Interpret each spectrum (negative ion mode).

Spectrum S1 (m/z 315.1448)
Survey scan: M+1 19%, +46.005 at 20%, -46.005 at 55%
BIG PEAKS: 59.014 [C2H3O2-] 73.030 [C3H5O2-] 103.117 255.236
ID: Tentative composition C15H23O7-. Confidence 0.64. tR 1263 s. Collision energy 30.

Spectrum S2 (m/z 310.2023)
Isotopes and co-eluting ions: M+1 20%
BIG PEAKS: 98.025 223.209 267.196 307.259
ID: Composition C17H28NO4-; not identified further. This scan alone may not settle the call. tR 1264 s. Collision energy 30.

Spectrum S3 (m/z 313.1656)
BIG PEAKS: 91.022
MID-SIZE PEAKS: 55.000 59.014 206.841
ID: Tentative composition C16H25O6-. Another ion of the same compound would help confirm this. Much of the strong signal is not assigned to this ion. The spectrum may be mixed. tR 1262 s. Collision energy 30.

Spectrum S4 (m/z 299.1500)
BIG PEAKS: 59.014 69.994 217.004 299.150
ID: Composition C15H23O6-; not identified further. This scan alone may not settle the call. The spectrum may be mixed. tR 1263 s. Collision energy 30.

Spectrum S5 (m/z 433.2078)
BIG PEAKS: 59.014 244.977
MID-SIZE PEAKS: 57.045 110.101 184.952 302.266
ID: Tentative composition C20H33O10-. This scan alone may not settle the call. Much of the strong signal is not assigned to this ion. The spectrum may be mixed. tR 1262 s. Collision energy 30.

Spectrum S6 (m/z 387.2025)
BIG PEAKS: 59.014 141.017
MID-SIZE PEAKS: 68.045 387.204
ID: Tentative composition C19H31O8-. This scan alone may not settle the call. Much of the strong signal is not assigned to this ion. The spectrum may be mixed. tR 1264 s. Collision energy 30.

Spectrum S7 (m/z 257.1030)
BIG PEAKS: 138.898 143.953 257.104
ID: Tentative composition C12H17O6-. This scan alone may not settle the call. The spectrum may be mixed. tR 1263 s. Collision energy 30.

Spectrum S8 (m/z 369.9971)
BIG PEAKS: 59.014 [C2H3O2-] 99.009
MID-SIZE PEAKS: 141.017 204.781 361.941
ID: Tentatively Batabulin, COc1ccc(NS(=O)(=O)c2c(F)c(F)c(F)c(F)c2F)cc1F or a related isomer (C13H7F6NO3S, [M-H]-). Confidence 0.51. The spectrum may be mixed. tR 1263 s. Collision energy 30.
Chance of each structure for C13H7F6NO3S [M-H]-: Batabulin, COc1ccc(NS(=O)(=O)c2c(F)c(F)c(F)c(F)c2F)cc1F (0.32); something else (0.68)

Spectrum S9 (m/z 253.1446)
BIG PEAKS: 160.877 171.104 209.155 [C13H21O2-]
ID: Ion C14H21O4-, likely [M-H]- of C14H22O4; structure open. Confidence 0.81. The spectrum may be mixed. tR 1264 s. Collision energy 30.
Chance of each structure for C14H22O4 [M-H]-: C=C1C(=O)OC(CCCCCCCC)C1C(=O)O (0.26); 4-methyl-2-octyl-5-oxo-2H-furan-3-carboxylic acid, CCCCCCCCC1OC(=O)C(C)=C1C(=O)O (0.06); something else (0.68)

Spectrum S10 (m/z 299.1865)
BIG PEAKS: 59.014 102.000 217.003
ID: Tentative composition C16H27O5-. This scan alone may not settle the call. The spectrum may be mixed. tR 1262 s. Collision energy 30.

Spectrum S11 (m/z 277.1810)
BIG PEAKS: 59.014 [C2H3O2-] 277.181 [C17H25O3- (precursor)]
MID-SIZE PEAKS: 101.913 102.049
ID: Tentative composition C17H25O3-. Confidence 0.76. The spectrum may be mixed. tR 1264 s. Collision energy 30.

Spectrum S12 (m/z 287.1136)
BIG PEAKS: 59.014 [C2H3O2-]
MID-SIZE PEAKS: 185.963 203.973 227.973
SMALL PEAKS: 228.981 287.116 [C13H19O7- (precursor)]
ID: Tentative composition C13H19O7-. Confidence 0.56. The spectrum may be mixed. tR 1263 s. Collision energy 30.

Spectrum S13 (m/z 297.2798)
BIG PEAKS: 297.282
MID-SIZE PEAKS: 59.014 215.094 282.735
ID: Tentative composition C19H37O2-. The spectrum may be mixed. tR 1264 s. Collision energy 30.

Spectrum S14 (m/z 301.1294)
BIG PEAKS: 59.014 [C2H3O2-] 121.030 [C7H5O2-]
MID-SIZE PEAKS: 72.994 [C2HO3-] 87.009 [C3H3O3-]
ID: Tentative composition C14H21O7-. This scan alone may not settle the call. Confidence 0.88. The spectrum may be mixed. tR 1262 s. Collision energy 30.

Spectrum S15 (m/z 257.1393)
BIG PEAKS: 59.014 [C2H3O2-] 143.953 153.092 [C9H13O2-] 203.973 257.141 [C13H21O5- (precursor)]
ID: Tentative composition C13H21O5-. Confidence 0.85. The spectrum may be mixed. tR 1261 s. Collision energy 30.

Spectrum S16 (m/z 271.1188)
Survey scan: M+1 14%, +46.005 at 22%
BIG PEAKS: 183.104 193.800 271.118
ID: Composition C13H19O6-; not identified further. This scan alone may not settle the call. tR 1263 s. Collision energy 30.

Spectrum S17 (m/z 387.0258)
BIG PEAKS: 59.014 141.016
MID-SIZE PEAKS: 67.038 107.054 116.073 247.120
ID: Likely salt cluster ion: C10H15O10Na4-. Confidence 0.87. The spectrum may be mixed. tR 1261 s. Collision energy 30.

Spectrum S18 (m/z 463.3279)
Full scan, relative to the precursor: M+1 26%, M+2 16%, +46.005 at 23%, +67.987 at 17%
BIG PEAKS: 59.014 [C2H3O2-] 283.265 [C18H35O2-] 392.671 403.307 [C22H43O6-]
MID-SIZE PEAKS: 60.014 73.970 452.716
ID: Tentative composition C24H47O8-. Another ion of the same compound would help confirm this. Confidence 0.85. tR 1263 s. Collision energy 30.

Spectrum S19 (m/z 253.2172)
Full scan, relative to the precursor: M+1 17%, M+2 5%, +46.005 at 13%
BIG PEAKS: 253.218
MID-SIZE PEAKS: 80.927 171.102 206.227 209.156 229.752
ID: Composition C16H29O2-; not identified further. This scan alone may not settle the call. tR 1261 s. Collision energy 30.

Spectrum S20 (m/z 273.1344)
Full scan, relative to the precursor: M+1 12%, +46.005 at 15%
BIG PEAKS: 59.014 [C2H3O2-] 74.984 213.077 [C10H13O5-] 273.135 [C13H21O6- (precursor)]
ID: Tentative composition C13H21O6-. Confidence 0.54. tR 1263 s. Collision energy 30.

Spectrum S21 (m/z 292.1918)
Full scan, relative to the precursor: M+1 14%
BIG PEAKS: 59.014 [C2H3O2-] 61.988 193.159 [C13H21O-] 248.202 [C16H26NO-]
MID-SIZE PEAKS: 88.882 116.933 174.178
ID: Composition C17H26NO3-; not identified further. This scan alone may not settle the call. Confidence 0.91. tR 1265 s. Collision energy 30.

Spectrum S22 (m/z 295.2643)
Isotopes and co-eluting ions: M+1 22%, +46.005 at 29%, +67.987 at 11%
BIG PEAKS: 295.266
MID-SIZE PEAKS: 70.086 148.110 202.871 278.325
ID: Composition C19H35O2-; not identified further. This scan alone may not settle the call. tR 1264 s. Collision energy 30.

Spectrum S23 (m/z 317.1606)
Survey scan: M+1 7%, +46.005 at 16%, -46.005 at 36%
BIG PEAKS: 57.035 [C3H5O-] 59.014 [C2H3O2-] 74.069 99.045 [C5H7O2-] 180.966 235.974 317.161 [C15H25O7- (precursor)]
ID: Tentative composition C15H25O7-. Confidence 0.84. tR 1262 s. Collision energy 30.

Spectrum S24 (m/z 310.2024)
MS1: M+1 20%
BIG PEAKS: 98.025 [C4H4NO2-]
MID-SIZE PEAKS: 119.117 149.913 266.212 [C16H28NO2-]
ID: Tentative composition C17H28NO4-. Confidence 0.57. tR 1261 s. Collision energy 30.

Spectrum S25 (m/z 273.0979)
BIG PEAKS: 87.009 [C3H3O3-] 213.077 [C10H13O5-] 240.869 273.100 [C12H17O7- (precursor)]
ID: Tentative composition C12H17O7-. Confidence 0.64. The spectrum may be mixed. tR 1265 s. Collision energy 30.

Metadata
Species: Caenorhabditis elegans
Mass spectrometer: Thermo Orbitrap ID-X Tribrid
Preparation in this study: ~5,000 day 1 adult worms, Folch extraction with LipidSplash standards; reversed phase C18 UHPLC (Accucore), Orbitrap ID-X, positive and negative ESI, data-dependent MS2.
Sample metadata: genotype: osm-8(dr170) mutant; time: day 1 adult; material: whole worms (day 1 adults); medium: NGM plates with OP50, 51 mM NaCl; method: negative mode lipidomics, C18
Project: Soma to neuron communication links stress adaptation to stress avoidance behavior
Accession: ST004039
